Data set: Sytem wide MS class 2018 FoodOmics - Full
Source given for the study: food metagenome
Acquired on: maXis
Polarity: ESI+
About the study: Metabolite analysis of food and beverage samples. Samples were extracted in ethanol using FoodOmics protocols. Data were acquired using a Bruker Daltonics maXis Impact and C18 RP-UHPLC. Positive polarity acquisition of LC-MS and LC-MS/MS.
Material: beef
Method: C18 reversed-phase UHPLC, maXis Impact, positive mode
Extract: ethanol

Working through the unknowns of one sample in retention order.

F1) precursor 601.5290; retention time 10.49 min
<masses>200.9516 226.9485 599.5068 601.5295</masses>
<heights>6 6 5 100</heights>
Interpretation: Likely inorganic or metal-containing ion. (p = 0.80)

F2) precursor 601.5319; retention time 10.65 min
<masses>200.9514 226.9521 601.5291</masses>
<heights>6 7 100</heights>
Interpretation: Likely inorganic or metal-containing ion. A better scan would help confirm this. (p = 0.76)

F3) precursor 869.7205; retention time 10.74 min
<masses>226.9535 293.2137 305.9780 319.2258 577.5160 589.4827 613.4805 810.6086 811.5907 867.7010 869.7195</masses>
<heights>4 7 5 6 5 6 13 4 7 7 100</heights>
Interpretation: Tentative composition C53H98NaO7+. This spectrum alone may not be enough to confirm it.

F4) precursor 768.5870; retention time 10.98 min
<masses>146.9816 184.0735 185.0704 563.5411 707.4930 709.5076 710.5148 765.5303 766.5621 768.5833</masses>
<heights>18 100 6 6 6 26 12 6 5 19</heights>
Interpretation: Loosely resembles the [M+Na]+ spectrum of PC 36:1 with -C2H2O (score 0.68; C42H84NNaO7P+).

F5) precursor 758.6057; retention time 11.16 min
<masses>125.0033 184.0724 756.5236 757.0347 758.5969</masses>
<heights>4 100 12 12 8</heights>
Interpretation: The ion is C43H85NO7P+.

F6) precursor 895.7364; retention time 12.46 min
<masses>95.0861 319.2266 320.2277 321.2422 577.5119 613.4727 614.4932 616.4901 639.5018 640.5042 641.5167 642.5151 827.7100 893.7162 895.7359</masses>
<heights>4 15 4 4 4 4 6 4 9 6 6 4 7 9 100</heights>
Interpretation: Tentative composition C55H100NaO7+.
Assigned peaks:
- 95.0861 C7H11+
- 614.4932 C39H66O5+•
- 640.5042 C39H69NaO5+•
- 641.5167 C41H69O5+
- 827.7100 C51H96NaO6+ (loss of C4H4O)
- 895.7359 C55H100NaO7+ (precursor)
